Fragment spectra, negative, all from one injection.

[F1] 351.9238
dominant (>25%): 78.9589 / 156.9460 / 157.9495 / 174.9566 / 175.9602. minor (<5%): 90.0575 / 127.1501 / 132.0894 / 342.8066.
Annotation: Likely inorganic or metal-containing ion. Elutes at 647 s. Energy setting: 40.

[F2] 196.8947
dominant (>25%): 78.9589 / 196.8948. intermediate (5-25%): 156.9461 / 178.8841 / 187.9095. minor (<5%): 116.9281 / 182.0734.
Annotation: Likely inorganic or metal-containing ion. Elutes at 647 s. Energy setting: 40.

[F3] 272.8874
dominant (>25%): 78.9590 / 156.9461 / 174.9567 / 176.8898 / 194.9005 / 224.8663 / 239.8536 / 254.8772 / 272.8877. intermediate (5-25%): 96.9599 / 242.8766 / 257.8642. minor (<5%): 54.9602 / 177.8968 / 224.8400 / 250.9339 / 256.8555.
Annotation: Likely inorganic or metal-containing ion. Elutes at 647 s. Energy setting: 40.

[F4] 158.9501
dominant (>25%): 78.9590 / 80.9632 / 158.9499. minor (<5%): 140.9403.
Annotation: Likely inorganic or metal-containing ion. Elutes at 647 s. Energy setting: 40.

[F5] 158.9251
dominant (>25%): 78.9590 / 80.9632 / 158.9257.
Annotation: Likely inorganic or metal-containing ion. The spectrum may be mixed. Elutes at 648 s. Energy setting: 40.

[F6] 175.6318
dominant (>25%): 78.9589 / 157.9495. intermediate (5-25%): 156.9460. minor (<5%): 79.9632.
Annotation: Likely inorganic or metal-containing ion. The spectrum may be mixed. Elutes at 648 s. Energy setting: 40.

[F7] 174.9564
dominant (>25%): 78.9590 [O3P- metaphosphate] / 156.9460 [CH3O5P2- (loss of H2O)]. intermediate (5-25%): 174.9566 [CH5O6P2- (precursor)]. minor (<5%): 138.9360.
Annotation: [M-H]- of CH6O6P2, probably Medronic acid, O=P(O)(O)CP(=O)(O)O. Class: Organic phosphonic acids and derivatives. Elutes at 648 s. Energy setting: 40.
Possible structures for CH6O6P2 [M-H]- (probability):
  Medronic acid, O=P(O)(O)CP(=O)(O)O: 0.81
  something else: 0.19

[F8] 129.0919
dominant (>25%): 129.0920 [C7H13O2- (precursor)]. minor (<5%): 59.0136 [C2H3O2- (loss of C5H10)] / 85.0655 [C5H9O- (loss of C2H4O)].
Annotation: Ion C7H13O2-, likely [M-H]- of C7H14O2; structure open. Class: Fatty Acyls. A better scan would help confirm this. Elutes at 648 s. Energy setting: 40.
Possible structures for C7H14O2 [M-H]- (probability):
  3,4-dimethyl valeric acid, CC(C)C(C)CC(=O)O: 0.08
  2-Ethyl-2-methylbutanoic acid, CCC(C)(CC)C(=O)O: 0.05
  2,2-Dimethylpentanoic acid, CCCC(C)(C)C(=O)O: 0.03
  something else: 0.84

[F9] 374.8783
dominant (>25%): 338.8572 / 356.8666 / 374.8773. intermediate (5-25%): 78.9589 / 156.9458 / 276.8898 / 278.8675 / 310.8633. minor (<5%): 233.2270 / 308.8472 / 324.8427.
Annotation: Likely inorganic or metal-containing ion. Elutes at 648 s. Energy setting: 40.

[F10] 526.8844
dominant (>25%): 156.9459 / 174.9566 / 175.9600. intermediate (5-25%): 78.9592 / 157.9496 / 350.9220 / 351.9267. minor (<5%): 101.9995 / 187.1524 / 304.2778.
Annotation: Likely inorganic or metal-containing ion. Elutes at 649 s. Energy setting: 40.

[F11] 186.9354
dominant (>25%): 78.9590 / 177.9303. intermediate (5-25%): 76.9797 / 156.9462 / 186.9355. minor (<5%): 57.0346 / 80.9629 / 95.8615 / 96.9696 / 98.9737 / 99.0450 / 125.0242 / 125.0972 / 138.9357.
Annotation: Likely inorganic or metal-containing ion. Elutes at 649 s. Energy setting: 40.

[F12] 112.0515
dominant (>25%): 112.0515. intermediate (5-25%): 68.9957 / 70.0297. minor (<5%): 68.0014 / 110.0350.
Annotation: Ion formula C4H6N3O-; adduct and structure open. Elutes at 651 s. Energy setting: 40.

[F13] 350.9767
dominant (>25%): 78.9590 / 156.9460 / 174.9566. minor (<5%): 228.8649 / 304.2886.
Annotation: Likely inorganic or metal-containing ion. The spectrum may be mixed. Elutes at 652 s. Energy setting: 40.

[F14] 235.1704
dominant (>25%): 216.9255 / 220.1470 [C14H20O2-•]. intermediate (5-25%): 78.9590 / 156.9358 / 178.0998 / 205.1235 [C13H17O2- (loss of C2H6)] / 216.9103 / 235.1699 [C15H23O2- (precursor)]. minor (<5%): 115.0038 / 194.8113 / 203.9415 / 216.1792.
Annotation: Ion formula probably C15H23O2-. This spectrum alone may not be enough to confirm it. Elutes at 654 s. Energy setting: 40.
Possible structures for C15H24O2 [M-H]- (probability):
  2,6-di-tert-butyl-4-methoxyphenol, COc1cc(C(C)(C)C)c(O)c(C(C)(C)C)c1: 0.39
  2,5-Di-tert-butyl-4-methoxyphenol, COc1cc(C(C)(C)C)c(O)cc1C(C)(C)C: 0.12
  something else: 0.49

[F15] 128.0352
dominant (>25%): 128.0352 [C5H6NO3- (precursor)]. minor (<5%): 52.9067 / 82.0297 [C4H4NO- (loss of CH2O2)].
Annotation: Ion formula C5H6NO3-; adduct and structure open. A better scan would help confirm this. Elutes at 655 s. Energy setting: 40.

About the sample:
Acquired on: Thermo Q Exactive HF-X Orbitrap
Run type: pooled QC
Method: data-dependent MS/MS, negative mode
Sample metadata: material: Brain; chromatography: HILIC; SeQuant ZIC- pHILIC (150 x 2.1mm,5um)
Project: Balancing brain metabolic states during sickness and recovery sleep
